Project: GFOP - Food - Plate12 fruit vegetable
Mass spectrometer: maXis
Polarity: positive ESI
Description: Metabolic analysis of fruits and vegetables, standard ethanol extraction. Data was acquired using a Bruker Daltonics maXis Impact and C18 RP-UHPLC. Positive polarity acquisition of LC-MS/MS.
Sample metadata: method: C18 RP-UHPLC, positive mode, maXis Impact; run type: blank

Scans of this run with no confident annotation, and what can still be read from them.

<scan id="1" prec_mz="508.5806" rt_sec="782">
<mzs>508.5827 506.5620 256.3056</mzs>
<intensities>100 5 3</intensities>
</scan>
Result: Ion formula C35H74N+; adduct and structure open. This scan alone may not settle the call.

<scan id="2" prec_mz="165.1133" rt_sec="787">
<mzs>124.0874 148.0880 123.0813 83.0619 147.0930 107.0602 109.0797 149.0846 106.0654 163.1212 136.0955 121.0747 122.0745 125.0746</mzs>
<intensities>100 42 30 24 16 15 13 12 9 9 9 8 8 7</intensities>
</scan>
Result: Ion formula C8H13N4+; adduct and structure open. This scan alone may not settle the call.

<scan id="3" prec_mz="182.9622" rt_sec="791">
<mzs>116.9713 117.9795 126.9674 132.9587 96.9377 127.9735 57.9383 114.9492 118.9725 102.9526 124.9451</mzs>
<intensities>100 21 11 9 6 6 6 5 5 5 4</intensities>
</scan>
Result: Reads as inorganic or metal-containing ion. Estimated probability 0.80.

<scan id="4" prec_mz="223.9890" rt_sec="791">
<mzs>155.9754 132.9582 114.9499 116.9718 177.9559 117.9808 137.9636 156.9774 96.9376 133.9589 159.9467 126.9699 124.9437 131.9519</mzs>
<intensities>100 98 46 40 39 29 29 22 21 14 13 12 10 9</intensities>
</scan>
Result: Reads as inorganic or metal-containing ion. Estimated probability 0.80.
